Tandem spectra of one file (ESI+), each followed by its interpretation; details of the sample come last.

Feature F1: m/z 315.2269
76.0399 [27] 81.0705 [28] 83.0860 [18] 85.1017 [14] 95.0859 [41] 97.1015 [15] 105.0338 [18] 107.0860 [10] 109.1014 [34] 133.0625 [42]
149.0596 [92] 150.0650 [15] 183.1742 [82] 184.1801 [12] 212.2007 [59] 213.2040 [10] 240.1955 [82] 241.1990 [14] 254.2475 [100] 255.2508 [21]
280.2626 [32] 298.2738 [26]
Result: Ion C16H31N2O4+, likely [M+H]+ of C16H30N2O4; structure open. Likely class: Carboxylic acids and derivatives. tR 4.8 min.
Annotated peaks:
- 240.1955: C14H26NO2+ (loss of C2H5NO2)
- 212.2007: C13H26NO+
- 183.1742: C12H23O+
- 149.0596: C9H9O2+
- 109.1014: C8H13+
- 107.0860: C8H11+
- 105.0338: C7H5O+
- 97.1015: C7H13+
- 95.0859: C7H11+
- 85.1017: C6H13+
- 83.0860: C6H11+
- 81.0705: C6H9+
- 76.0399: C2H6NO2+
Ranked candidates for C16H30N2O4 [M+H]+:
- 2-[[2-(dodecanoylamino)acetyl]amino]acetic acid, CCCCCCCCCCCC(=O)NCC(=O)NCC(=O)O: 0.44
- other: 0.56

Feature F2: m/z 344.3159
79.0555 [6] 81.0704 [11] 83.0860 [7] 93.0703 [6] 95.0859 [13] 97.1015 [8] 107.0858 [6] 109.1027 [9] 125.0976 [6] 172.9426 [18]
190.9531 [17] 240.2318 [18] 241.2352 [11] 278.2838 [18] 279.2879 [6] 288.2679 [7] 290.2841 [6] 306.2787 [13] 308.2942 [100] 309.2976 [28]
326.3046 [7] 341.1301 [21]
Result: Ion C20H42NO3+, likely [M+H]+ of C20H41NO3; structure open. tR 5.0 min.
Annotated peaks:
- 326.3046: C20H40NO2+ (loss of H2O)
- 308.2942: C20H38NO+ (loss of 2 H2O)
- 290.2841: C20H36N+ (loss of 3 H2O)
- 278.2838: C19H36N+ (loss of CH6O3)
- 240.2318: C15H30NO+
- 107.0858: C8H11+
- 97.1015: C7H13+
- 95.0859: C7H11+
- 93.0703: C7H9+
- 83.0860: C6H11+
- 81.0704: C6H9+

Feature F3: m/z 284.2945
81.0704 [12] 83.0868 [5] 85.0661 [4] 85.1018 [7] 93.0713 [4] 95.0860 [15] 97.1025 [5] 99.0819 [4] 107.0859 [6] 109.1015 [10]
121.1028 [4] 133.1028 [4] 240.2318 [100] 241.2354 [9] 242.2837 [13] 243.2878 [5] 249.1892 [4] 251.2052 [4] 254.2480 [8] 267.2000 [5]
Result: Mass differences fit C2H2O to 242.2837. Candidate ion formulas, none certain: C18H38NO+ (55% of fragment height). The first would be C18H37NO as [M+H]+. Assuming C18H38NO+: assigned ions: 254.2480 C16H32NO+, 242.2837 C16H36N+, 240.2318 C15H30NO+, 109.1015 C8H13+, 107.0859 C8H11+, 95.0860 C7H11+, 85.1018 C6H13+, 81.0704 C6H9+. tR 5.1 min.

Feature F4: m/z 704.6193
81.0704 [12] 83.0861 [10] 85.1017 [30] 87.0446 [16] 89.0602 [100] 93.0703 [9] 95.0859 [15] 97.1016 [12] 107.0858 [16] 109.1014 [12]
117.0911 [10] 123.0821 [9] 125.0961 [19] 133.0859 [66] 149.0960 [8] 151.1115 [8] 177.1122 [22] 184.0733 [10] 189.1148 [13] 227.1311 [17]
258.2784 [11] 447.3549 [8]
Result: Low-mass fragments fit 133.0859 C6H13O3+, 125.0961 C8H13O+, 117.0911 C6H13O2+, 109.1014 C8H13+, 107.0858 C8H11+, 97.1016 C7H13+, 95.0859 C7H11+, 93.0703 C7H9+, 89.0602 C4H9O2+, 87.0446 C4H7O2+, 85.1017 C6H13+, 83.0861 C6H11+, 81.0704 C6H9+. Often a marker: 133.0859 (polyethylene glycol unit), 89.0602 (polyethylene glycol unit); isomers are possible. tR 5.2 min.

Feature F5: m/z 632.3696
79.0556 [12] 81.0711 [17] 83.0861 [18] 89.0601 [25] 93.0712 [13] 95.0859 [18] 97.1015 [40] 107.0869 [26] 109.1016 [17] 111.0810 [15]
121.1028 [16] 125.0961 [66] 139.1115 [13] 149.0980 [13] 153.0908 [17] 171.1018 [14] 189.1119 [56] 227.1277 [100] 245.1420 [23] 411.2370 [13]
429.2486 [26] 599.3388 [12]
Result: Low-mass fragments fit 171.1018 C9H15O3+, 125.0961 C8H13O+, 111.0810 C7H11O+, 109.1016 C8H13+, 97.1015 C7H13+, 95.0859 C7H11+, 89.0601 C4H9O2+, 83.0861 C6H11+. Often a marker: 89.0601 (polyethylene glycol unit); isomers are possible. tR 4.8 min.

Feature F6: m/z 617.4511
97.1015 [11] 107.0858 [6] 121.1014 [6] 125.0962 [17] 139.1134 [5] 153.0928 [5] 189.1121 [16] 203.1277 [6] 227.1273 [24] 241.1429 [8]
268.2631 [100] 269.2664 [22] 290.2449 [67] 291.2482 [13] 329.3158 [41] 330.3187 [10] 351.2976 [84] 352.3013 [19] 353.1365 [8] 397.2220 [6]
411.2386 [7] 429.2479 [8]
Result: Low-mass fragments fit 125.0962 C8H13O+, 121.1014 C9H13+, 107.0858 C8H11+, 97.1015 C7H13+. tR 5.0 min.

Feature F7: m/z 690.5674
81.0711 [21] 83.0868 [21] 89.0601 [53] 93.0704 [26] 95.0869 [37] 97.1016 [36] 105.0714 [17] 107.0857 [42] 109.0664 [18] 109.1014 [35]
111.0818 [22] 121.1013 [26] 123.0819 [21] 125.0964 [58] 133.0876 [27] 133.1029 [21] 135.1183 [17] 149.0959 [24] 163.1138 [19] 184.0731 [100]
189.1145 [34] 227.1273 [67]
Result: Low-mass fragments fit 125.0964 C8H13O+, 121.1013 C9H13+, 109.1014 C8H13+, 107.0857 C8H11+, 97.1016 C7H13+, 93.0704 C7H9+, 89.0601 C4H9O2+. Often a marker: 89.0601 (polyethylene glycol unit); isomers are possible. tR 5.0 min.

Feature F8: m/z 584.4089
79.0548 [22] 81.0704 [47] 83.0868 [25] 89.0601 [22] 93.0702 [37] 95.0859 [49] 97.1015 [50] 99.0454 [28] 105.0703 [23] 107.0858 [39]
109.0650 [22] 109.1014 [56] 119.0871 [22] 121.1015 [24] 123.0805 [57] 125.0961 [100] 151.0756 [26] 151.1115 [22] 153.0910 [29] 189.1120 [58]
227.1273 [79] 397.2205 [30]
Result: Low-mass fragments fit 125.0961 C8H13O+, 123.0805 C8H11O+, 121.1015 C9H13+, 109.1014 C8H13+, 109.0650 C7H9O+, 107.0858 C8H11+, 105.0703 C8H9+, 97.1015 C7H13+, 95.0859 C7H11+, 93.0702 C7H9+, 89.0601 C4H9O2+, 81.0704 C6H9+, 79.0548 C6H7+. Often a marker: 89.0601 (polyethylene glycol unit); isomers are possible. tR 5.0 min.

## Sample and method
Listed for the study as a whole: Homo sapiens, environmental samples
Mass spectrometer: Orbitrap (Q-Exactive)
Study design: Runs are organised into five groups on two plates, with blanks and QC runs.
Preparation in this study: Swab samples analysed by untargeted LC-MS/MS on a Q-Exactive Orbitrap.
Material: swab
Repository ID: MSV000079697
